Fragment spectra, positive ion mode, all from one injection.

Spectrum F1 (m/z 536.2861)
- VERY STRONG (>60%): 476.2659 [C26H38NO7+ loss of C2H4O2], 396.2550 [C25H34NO3+ loss of C3H8O6], 98.0599 [C5H8NO+]
- STRONG (25-60%): 458.2561, 334.2019 [C19H28NO4+], 268.1553 [C14H22NO4+], 250.1445 [C14H20NO3+], 208.1337 [C12H18NO2+], 154.0863 [C8H12NO2+], 110.0963 [C7H12N+], 99.0439 [C5H7O2+]
- MEDIUM (5-25%): 536.2858 [C28H42NO9+ precursor], 394.2393 [C25H32NO3+ loss of C3H10O6], 376.2140, 180.1386 [C11H18NO+], 170.1180 [C9H16NO2+], 150.0913 [C9H12NO+], 128.1069 [C7H14NO+]
Annotation: [M+H]+ of C28H41NO9; a weak lead is Thailanstatin A, CC(=O)OC(C)C=CC(=O)NC1CC(C)C(CC=C(C)C=CC2OC(CC(=O)O)CC3(CO3)C2O)OC1C or something close to it. Confidence 0.50. Eluted at 419 s.
Ranked candidates for C28H41NO9 [M+H]+: Thailanstatin A, CC(=O)OC(C)C=CC(=O)NC1CC(C)C(CC=C(C)C=CC2OC(CC(=O)O)CC3(CO3)C2O)OC1C (0.13); something else (0.87)

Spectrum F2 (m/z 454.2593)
- VERY STRONG (>60%): 154.0864 [C8H12NO2+], 128.1071 [C7H14NO+], 110.0965 [C7H12N+], 98.0601 [C5H8NO+]
- STRONG (25-60%): 394.2384 [C25H32NO3+ loss of C2H4O2], 314.2122 [C20H28NO2+ loss of C7H8O3], 297.1856 [C20H25O2+ loss of C7H11NO3], 268.1550 [C14H22NO4+ loss of C13H14O], 208.1334 [C12H18NO2+], 185.0964 [C13H13O+], 173.0964 [C12H13O+], 109.0648 [C7H9O+], 99.0441 [C5H7O2+]
- MEDIUM (5-25%): 454.2593 [C27H36NO5+ precursor], 279.1750 [C20H23O+ loss of C7H13NO4], 239.1436 [C17H19O+], 225.1279 [C16H17O+], 126.0914 [C7H12NO+]
Annotation: [M+H-2H2O]+ of C27H39NO7; a weak lead is C=C1CC2(CO2)C(O)C(C=CC(C)=CCC2OC(C)C(NC(=O)C=CC(C)OC(C)=O)CC2C)O1 or something close to it. Confidence 0.51. Eluted at 421 s.
Ranked candidates for C27H39NO7 [M+H-2H2O]+: C=C1CC2(CO2)C(O)C(C=CC(C)=CCC2OC(C)C(NC(=O)C=CC(C)OC(C)=O)CC2C)O1 (0.32); something else (0.68)

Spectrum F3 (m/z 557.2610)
- VERY STRONG (>60%): 224.0917 [C11H14NO4+], 84.0806 [C5H10N+]
- STRONG (25-60%): 307.1654 [C16H23N2O4+]
- MEDIUM (5-25%): 557.2593 [C28H37N4O8+ precursor], 488.2020 [C24H30N3O8+ loss of C4H7N], 470.1921 [C24H28N3O7+ loss of C4H9NO], 421.2447 [C21H33N4O5+ loss of C7H4O3], 317.1495 [C17H21N2O4+], 293.1501 [C15H21N2O4+], 129.1021 [C6H13N2O+]
- WEAK (<5%): 334.1762 [C17H24N3O4+], 265.1186 [C13H17N2O4+], 128.0704 [C6H10NO2+], 72.0806 [C4H10N+]
Annotation: C28H37N4O8+; most likely C28H36N4O8 as [M+H]+. No structure assigned. Confidence 0.82. Eluted at 424 s.

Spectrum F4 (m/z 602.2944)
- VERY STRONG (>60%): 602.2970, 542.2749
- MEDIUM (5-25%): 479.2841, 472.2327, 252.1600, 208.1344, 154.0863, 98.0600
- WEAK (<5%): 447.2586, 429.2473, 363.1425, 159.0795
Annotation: Fragments with one fitting formula: 154.0863 C8H12NO2+, 98.0600 C5H8NO+. Eluted at 425 s.

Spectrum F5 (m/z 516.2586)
- VERY STRONG (>60%): 128.1071 [C7H14NO+], 98.0601 [C5H8NO+], 74.0601 [C3H8NO+]
- STRONG (25-60%): 498.2439, 154.0864 [C8H12NO2+], 110.0965 [C7H12N+]
- MEDIUM (5-25%): 456.2389 [C26H34NO6+ loss of C2H4O2], 418.2195, 316.2281 [C20H30NO2+], 226.1441 [C12H20NO3+], 208.1336 [C12H18NO2+], 185.1329 [C14H17+], 180.1387 [C11H18NO+], 159.1171 [C12H15+], 147.1169 [C11H15+], 147.0024, 145.1014 [C11H13+], 133.1013 [C10H13+]
Annotation: Ion formula probably C28H38NO8+. This ion alone may not settle the call. Confidence 0.74. Eluted at 428 s.

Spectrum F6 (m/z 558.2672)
- VERY STRONG (>60%): 499.2493, 429.2081 [C19H34NaO9+ loss of C9H7N]
- STRONG (25-60%): 428.2050
- MEDIUM (5-25%): 498.2462 [C26H37NNaO7+ loss of C2H4O2], 477.2676, 455.2605, 411.2332 [C20H36NaO7+ loss of C8H5NO2], 402.1964, 401.2121 [C27H29O3+ loss of CH12NNaO6], 341.1914 [C25H25O+], 340.1892, 271.1490 [C21H19+], 208.1327 [C12H18NO2+], 98.0596 [C5H8NO+]
- WEAK (<5%): 400.2096 [C21H31NNaO5+ loss of C7H10O4], 270.1473 [C15H21NNaO2+]
Annotation: C28H41NNaO9+; most likely C28H41NO9 as [M+Na]+. No structure assigned. A better scan would help confirm this. Confidence 0.89. Eluted at 429 s.
Ranked candidates for C28H41NO9 [M+Na]+: Thailanstatin A, CC(=O)OC(C)C=CC(=O)NC1CC(C)C(CC=C(C)C=CC2OC(CC(=O)O)CC3(CO3)C2O)OC1C (0.19); CC(=O)OC(C)C=CC(=O)NC1CCC(CC=C(C)C=CC2OC(CC(=O)CO)CC3(CO3)C2O)OC1C (0.04); CC(=O)OC(C)C=CC(=O)NC1CC(C)C(CC=C(C)C=CC2CC3(CO3)CC(O)(CC(=O)O)O2)OC1C (0.04); something else (0.73)

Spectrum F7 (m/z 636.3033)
- VERY STRONG (>60%): 303.1342, 84.0804 [C5H10N+]
- STRONG (25-60%): 413.2195, 386.2085 [C23H30O5+•]
- MEDIUM (5-25%): 636.3025 [C30H47NNaO12+ precursor], 567.2448 [C28H39O12+ loss of C2H8NNa], 549.2344 [C28H37O11+ loss of C2H10NNaO], 500.2873 [C25H42NO9+ loss of C5H5NaO3], 485.2022 [C23H33O11+ loss of C7H14NNaO], 396.1923, 369.1819, 321.1444, 286.1079 [C16H16NO4+], 285.1237, 277.1545, 265.1183, 258.1122 [C15H16NO3+], 129.1019
Annotation: Ion formula probably C30H47NNaO12+. This ion alone may not settle the call. Confidence 0.54. Eluted at 431 s.

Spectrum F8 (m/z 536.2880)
- VERY STRONG (>60%): 476.2639 [C26H38NO7+ loss of C2H4O2]
- STRONG (25-60%): 154.0862 [C8H12NO2+], 98.0599 [C5H8NO+]
- MEDIUM (5-25%): 536.2849 [C28H42NO9+ precursor], 458.2542 [C26H36NO6+ loss of C2H6O3], 446.2536 [C25H36NO6+ loss of C3H6O3], 318.2066 [C19H28NO3+], 268.1548 [C14H22NO4+], 208.1333 [C12H18NO2+], 159.1166 [C12H15+], 150.0913 [C9H12NO+], 145.1011 [C11H13+], 128.1069 [C7H14NO+], 110.0964 [C7H12N+], 99.0439 [C5H7O2+]
- WEAK (<5%): 428.2432 [C25H34NO5+ loss of C3H8O4], 180.1386 [C11H18NO+], 107.0854 [C8H11+]
Annotation: [M+H]+ of C28H41NO9; a weak lead is Thailanstatin A, CC(=O)OC(C)C=CC(=O)NC1CC(C)C(CC=C(C)C=CC2OC(CC(=O)O)CC3(CO3)C2O)OC1C or something close to it. Confidence 0.51. Eluted at 431 s.
Ranked candidates for C28H41NO9 [M+H]+: Thailanstatin A, CC(=O)OC(C)C=CC(=O)NC1CC(C)C(CC=C(C)C=CC2OC(CC(=O)O)CC3(CO3)C2O)OC1C (0.35); something else (0.65)

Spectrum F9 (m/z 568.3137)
- VERY STRONG (>60%): 332.2219 [C20H30NO3+]
- STRONG (25-60%): 508.2890 [C27H42NO8+ loss of C2H4O2], 98.0598 [C5H8NO+]
- MEDIUM (5-25%): 490.2784 [C27H40NO7+ loss of C2H6O3], 440.2428 [C26H34NO5+ loss of C3H12O5], 392.2432 [C22H34NO5+ loss of C7H12O5], 268.1543 [C14H22NO4+], 208.1331 [C12H18NO2+], 159.1167 [C12H15+], 159.0649 [C7H11O4+], 154.0861 [C8H12NO2+], 150.0912 [C9H12NO+], 128.1069 [C7H14NO+], 123.0803 [C8H11O+], 110.0962 [C7H12N+], 107.0853 [C8H11+], 99.0439 [C5H7O2+], 81.0333 [C5H5O+]
Annotation: C29H46NO10+; most likely C29H45NO10 as [M+H]+. No structure assigned. Confidence 0.83. Eluted at 431 s.
Ranked candidates for C29H45NO10 [M+H]+: COC(=O)CC1CC(O)(CO)C(O)C(C=CC(C)=CCC2OC(C)C(NC(=O)C=CC(C)OC(C)=O)CC2C)O1 (in silico) (0.10); something else (0.90)

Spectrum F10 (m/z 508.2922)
- VERY STRONG (>60%): 448.2695 [C25H38NO6+ loss of C2H4O2], 98.0600 [C5H8NO+]
- STRONG (25-60%): 508.2892 [C27H42NO8+ precursor], 430.2587 [C25H36NO5+ loss of C2H6O3], 316.2273 [C20H30NO2+ loss of C7H12O6], 208.1333 [C12H18NO2+], 154.0862 [C8H12NO2+], 128.1069 [C7H14NO+], 110.0964 [C7H12N+]
- MEDIUM (5-25%): 268.1546 [C14H22NO4+], 187.1482 [C14H19+], 180.1384 [C11H18NO+], 159.1169 [C12H15+], 145.1012 [C11H13+], 119.0855 [C9H11+], 107.0854 [C8H11+], 99.0440 [C5H7O2+], 93.0698 [C7H9+]
Annotation: Likely CC(=O)OC(C)C=CC(=O)NC1CC(C)C(CC=C(C)C=CC2OC(C)(O)CC3(CO3)C2O)OC1C or a close isomer (C27H41NO8, [M+H]+). Confidence 0.81. Eluted at 431 s.

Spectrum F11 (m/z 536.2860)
- VERY STRONG (>60%): 478.2766, 98.0597 [C5H8NO+]
- STRONG (25-60%): 460.2682 [C26H38NO6+ loss of C2H4O3], 316.2275 [C20H30NO2+], 208.1333 [C12H18NO2+], 154.0859 [C8H12NO2+]
- MEDIUM (5-25%): 442.2593 [C26H36NO5+ loss of C2H6O4], 268.1545 [C14H22NO4+], 180.1382 [C11H18NO+], 161.1322 [C12H17+], 159.1169 [C12H15+], 145.1008 [C11H13+], 128.1066 [C7H14NO+], 110.0961 [C7H12N+], 99.0633, 99.0438 [C5H7O2+], 93.0695 [C7H9+], 81.0333 [C5H5O+]
Annotation: The ion is C28H42NO9+. Confidence 1.00. Eluted at 432 s.

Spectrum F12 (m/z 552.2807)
- VERY STRONG (>60%): 304.1914 [C18H26NO3+], 154.0864 [C8H12NO2+], 98.0601 [C5H8NO+]
- STRONG (25-60%): 411.2367 [C22H35O7+ loss of C6H7NO3], 268.1547 [C14H22NO4+], 208.1336 [C12H18NO2+], 128.1071 [C7H14NO+], 110.0965 [C7H12N+]
- MEDIUM (5-25%): 492.2593 [C26H38NO8+ loss of C2H4O2], 460.2348 [C25H34NO7+ loss of C3H8O3], 429.2472 [C22H37O8+ loss of C6H5NO2], 410.2339 [C25H32NO4+ loss of C3H10O6], 319.2107 [C16H31O6+], 180.1384 [C11H18NO+], 155.0900, 136.0758 [C8H10NO+], 99.0441 [C5H7O2+], 95.0491 [C6H7O+]
Annotation: C28H42NO10+; most likely C28H41NO10 as [M+H]+. No structure assigned. Confidence 0.82. Eluted at 432 s.

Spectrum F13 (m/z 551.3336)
- VERY STRONG (>60%): 428.2433, 410.2330, 154.0863 [C8H12NO2+], 98.0600 [C5H8NO+]
- STRONG (25-60%): 318.2064 [C19H28NO3+], 268.1547 [C14H22NO4+], 128.1070 [C7H14NO+]
- MEDIUM (5-25%): 470.2531 [C27H36NO6+ loss of C2H11NO2], 446.2542 [C25H36NO6+ loss of C4H11NO2], 392.2228, 330.2063 [C20H28NO3+], 312.1959 [C20H26NO2+], 295.1698 [C20H23O2+], 208.1332 [C12H18NO2+], 180.1385 [C11H18NO+], 145.1012 [C11H13+], 110.0964 [C7H12N+], 99.0441 [C5H7O2+]
Annotation: C29H47N2O8+; most likely C29H43NO8 as [M+NH4]+. No structure assigned. Confidence 0.97. Eluted at 432 s.
Ranked candidates for C29H43NO8 [M+NH4]+: CC(=O)OC(C)C=CC(=O)NC1CC(C)C(CC=C(C)C=CC2OC(CC(=O)O)CC3(CC3)C2O)OC1C (0.10); CC(=O)CC1CC2(CO2)C(O)C(C=CC(C)=CCC2OC(C)C(NC(=O)C=CC(C)OC(C)=O)CC2C)O1 (0.03); CC(=O)OC(C)C=CC(=O)NC1CC(C)C(CC=C(C)C=CC2CC3(CC(CC(=O)O)O2)OC3C)OC1C (0.03); something else (0.84)

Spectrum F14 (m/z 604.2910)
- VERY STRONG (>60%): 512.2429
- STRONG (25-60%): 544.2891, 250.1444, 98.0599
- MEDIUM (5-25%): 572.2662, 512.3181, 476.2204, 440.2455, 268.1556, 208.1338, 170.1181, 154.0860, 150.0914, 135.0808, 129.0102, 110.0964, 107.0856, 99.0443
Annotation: Ion formula probably C30H45NNaO10+. The selected precursor is its M+2 isotope peak. Confidence 0.60. Eluted at 434 s.

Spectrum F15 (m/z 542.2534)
- VERY STRONG (>60%): 482.2299 [C25H37ClNO6+ loss of C2H4O2], 98.0600 [C5H8NO+]
- STRONG (25-60%): 446.2529 [C25H36NO6+ loss of C2H5ClO2], 154.0862 [C8H12NO2+]
- MEDIUM (5-25%): 542.2572 [C27H41ClNO8+ precursor], 428.2427, 332.2218 [C20H30NO3+], 268.1541 [C14H22NO4+], 213.0872, 208.1332 [C12H18NO2+], 183.1493, 150.0913 [C9H12NO+], 145.1011 [C11H13+], 136.0757 [C8H10NO+], 128.1070 [C7H14NO+], 110.0965 [C7H12N+], 99.0441 [C5H7O2+], 72.0807 [C4H10N+]
Annotation: C27H41ClNO8+; most likely C27H40ClNO8 as [M+H]+. No structure assigned. Confidence 0.75. Eluted at 434 s.

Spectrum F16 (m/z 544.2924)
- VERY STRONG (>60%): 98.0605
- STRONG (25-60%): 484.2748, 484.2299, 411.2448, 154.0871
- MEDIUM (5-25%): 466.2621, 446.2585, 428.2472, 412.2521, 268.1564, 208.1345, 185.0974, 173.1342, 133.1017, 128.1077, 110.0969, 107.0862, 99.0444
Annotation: Ion formula probably C30H42NO8+. This ion alone may not settle the call. Eluted at 434 s.

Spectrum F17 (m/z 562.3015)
- VERY STRONG (>60%): 252.1593 [C14H22NO3+], 98.0597 [C5H8NO+]
- STRONG (25-60%): 502.2774 [C28H40NO7+ loss of C2H4O2], 484.2693 [C28H38NO6+ loss of C2H6O3], 412.2440 [C22H36O7+•], 411.2408 [C25H33NO4+•], 352.2120 [C19H30NO5+], 338.1964 [C18H28NO5+], 250.1437 [C14H20NO3+], 208.1331 [C12H18NO2+], 154.0859 [C8H12NO2+], 109.0645 [C7H9O+]
- MEDIUM (5-25%): 446.2545 [C25H36NO6+ loss of C5H8O3], 310.1651 [C16H24NO5+], 268.1546 [C14H22NO4+], 128.1066 [C7H14NO+], 110.0961 [C7H12N+], 99.0436 [C5H7O2+]
Annotation: C30H44NO9+; most likely C30H43NO9 as [M+H]+. No structure assigned. Confidence 0.71. Eluted at 435 s.

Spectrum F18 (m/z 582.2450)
- VERY STRONG (>60%): 400.2102
- STRONG (25-60%): 340.1884
- MEDIUM (5-25%): 582.2444 [C27H42ClNNaO9+ precursor], 546.2676 [C27H41NNaO9+ loss of HCl], 528.2569, 522.2238 [C25H38ClNNaO7+ loss of C2H4O2], 486.2465, 468.2360, 408.2147 [C19H35ClNO6+ loss of C8H7NaO3], 318.2064 [C19H28NO3+], 98.0596 [C5H8NO+]
Annotation: Ion formula probably C27H42ClNNaO9+. Confidence 0.64. Eluted at 436 s.
Ranked candidates for C27H42ClNO9 [M+Na]+: CC(=O)OC(C)C=CC(=O)NC1CC(C)C(CC=C(C)C=CC2OC(O)(CO)CC(O)(CCl)C2O)OC1C (in silico) (0.11); something else (0.89)

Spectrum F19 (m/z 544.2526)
- VERY STRONG (>60%): 484.2332 [C27H34NO7+ loss of H5NaO2], 98.0601 [C5H8NO+]
- STRONG (25-60%): 544.2537 [C27H39NNaO9+ precursor], 466.2235 [C27H32NO6+ loss of H7NaO3], 342.2058 [C21H28NO3+], 154.0867 [C8H12NO2+]
- MEDIUM (5-25%): 526.2451, 498.2489, 446.2558, 438.2285 [C26H32NO5+ loss of CH7NaO4], 414.1917 [C23H28NO6+ loss of C4H11NaO3], 411.2437, 358.2004 [C21H28NO4+ loss of C6H11NaO5], 304.1538 [C17H22NO4+], 268.1561, 208.1340 [C12H18NO2+], 128.1072 [C7H14NO+], 110.0965 [C7H12N+]
Annotation: C27H39NNaO9+; most likely C27H39NO9 as [M+Na]+. No structure assigned. Confidence 0.78. Eluted at 437 s.
Ranked candidates for C27H39NO9 [M+Na]+: CC(=O)OC(C)C=CC(=O)NC1CC(C)C(CC=C(C)C=CC2CC3(CO3)CC(OC(=O)O)O2)OC1C (0.06); CC(=O)OC(C)C=CC(=O)NC1CC(C)C(CC=C(C)C=CC2OC(C)(O)C(O)C3(CO3)C2=O)OC1C (in silico) (0.05); CC(=O)OC(C)C=CC(=O)NC1CC(C)C(CC=C(C)C=CC2OC(C)(O)C(=O)C3(CO3)C2O)OC1C (in silico) (0.05); something else (0.84)

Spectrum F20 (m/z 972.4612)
- VERY STRONG (>60%): 972.4592 [C50H63N9NaO10+ precursor]
- STRONG (25-60%): 268.1546, 222.1488 [C13H20NO2+]
- MEDIUM (5-25%): 954.4474 [C50H61N9NaO9+ loss of H2O], 912.4396, 805.3887, 673.2855, 655.2779, 591.2832, 537.2363, 524.2271, 519.2632, 282.1702, 235.1439 [C13H19N2O2+], 234.1364 [C13H18N2O2+•], 208.1331 [C12H18NO2+], 154.0860 [C8H12NO2+], 98.0597 [C5H8NO+]
Annotation: Ion formula probably C50H63N9NaO10+. Confidence 0.53. Eluted at 437 s.

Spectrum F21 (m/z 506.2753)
- VERY STRONG (>60%): 318.2064 [C19H28NO3+ loss of C8H12O5], 304.1907 [C18H26NO3+], 154.0859 [C8H12NO2+], 98.0597 [C5H8NO+]
- STRONG (25-60%): 446.2525 [C25H36NO6+ loss of C2H4O2], 428.2435 [C25H34NO5+ loss of C2H6O3], 208.1330 [C12H18NO2+], 128.1066 [C7H14NO+], 110.0961 [C7H12N+], 95.0487 [C6H7O+]
- MEDIUM (5-25%): 410.2321 [C25H32NO4+ loss of C2H8O4], 364.2122 [C20H30NO5+ loss of C7H10O3], 268.1543 [C14H22NO4+], 180.1380 [C11H18NO+], 159.1167 [C12H15+], 145.1008 [C11H13+], 136.0753 [C8H10NO+], 99.0437 [C5H7O2+]
Annotation: C27H40NO8+; most likely C27H39NO8 as [M+H]+. No structure assigned. Confidence 0.86. Eluted at 437 s.

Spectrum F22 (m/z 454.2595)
- VERY STRONG (>60%): 154.0863 [C8H12NO2+], 128.1069 [C7H14NO+], 98.0599 [C5H8NO+]
- STRONG (25-60%): 394.2397, 314.2129, 297.1862, 279.1757, 253.1594 [C18H21O+], 239.1438 [C17H19O+], 208.1335 [C12H18NO2+], 185.0964 [C13H13O+], 173.0963 [C12H13O+], 110.0963 [C7H12N+], 109.0646 [C7H9O+], 99.0439 [C5H7O2+]
- MEDIUM (5-25%): 221.1334 [C17H17+], 195.1172 [C15H15+], 162.0915 [C10H12NO+]
Annotation: [M+H-2H2O]+ of C27H39NO7; a weak lead is C=C1CC2(CO2)C(O)C(C=CC(C)=CCC2OC(C)C(NC(=O)C=CC(C)OC(C)=O)CC2C)O1 or something close to it. Confidence 0.51. Eluted at 437 s.
Ranked candidates for C27H39NO7 [M+H-2H2O]+: C=C1CC2(CO2)C(O)C(C=CC(C)=CCC2OC(C)C(NC(=O)C=CC(C)OC(C)=O)CC2C)O1 (0.32); something else (0.68)

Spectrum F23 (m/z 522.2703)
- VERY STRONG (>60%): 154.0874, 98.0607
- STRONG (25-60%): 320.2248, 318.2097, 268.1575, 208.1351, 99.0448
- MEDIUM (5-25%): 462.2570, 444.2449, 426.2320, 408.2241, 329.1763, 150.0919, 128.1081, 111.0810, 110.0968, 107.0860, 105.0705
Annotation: Ion formula probably C27H40NO9+. This ion alone may not settle the call. Eluted at 438 s.

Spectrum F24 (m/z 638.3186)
- VERY STRONG (>60%): 487.2181 [C24H31N4O7+ loss of C9H13NO]
- STRONG (25-60%): 351.2026
- MEDIUM (5-25%): 638.3170 [C33H44N5O8+ precursor], 470.1915 [C24H28N3O7+ loss of C9H16N2O], 398.1346 [C20H20N3O6+], 306.1816 [C16H24N3O3+], 235.1081 [C12H15N2O3+], 223.1079 [C11H15N2O3+], 206.0814 [C11H12NO3+], 197.1283 [C10H17N2O2+], 180.1022 [C10H14NO2+], 152.1069 [C9H14NO+], 84.0807 [C5H10N+]
- WEAK (<5%): 289.1186 [C15H17N2O4+]
Annotation: C33H44N5O8+; most likely C33H43N5O8 as [M+H]+. No structure assigned. Confidence 0.84. Eluted at 439 s.

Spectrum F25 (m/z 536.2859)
- VERY STRONG (>60%): 476.2664, 431.2648 [C22H39O8+ loss of C6H3NO], 98.0600 [C5H8NO+]
- STRONG (25-60%): 413.2541 [C22H37O7+ loss of C6H5NO2], 154.0865 [C8H12NO2+]
- MEDIUM (5-25%): 491.2849, 446.2562, 430.2610, 428.2456, 318.2080, 268.1558, 208.1338 [C12H18NO2+], 161.1327 [C12H17+], 150.0916 [C9H12NO+], 145.1014 [C11H13+], 128.1070 [C7H14NO+], 110.0964 [C7H12N+], 99.0440 [C5H7O2+]
Annotation: The ion is C28H42NO9+. Confidence 1.00. Eluted at 441 s.

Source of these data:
Source: Burkholderia
Acquired on: Orbitrap ID-X
This injection: medium: M9; method: Orbitrap ID-X LC-MS/MS; extract: butanol
Project: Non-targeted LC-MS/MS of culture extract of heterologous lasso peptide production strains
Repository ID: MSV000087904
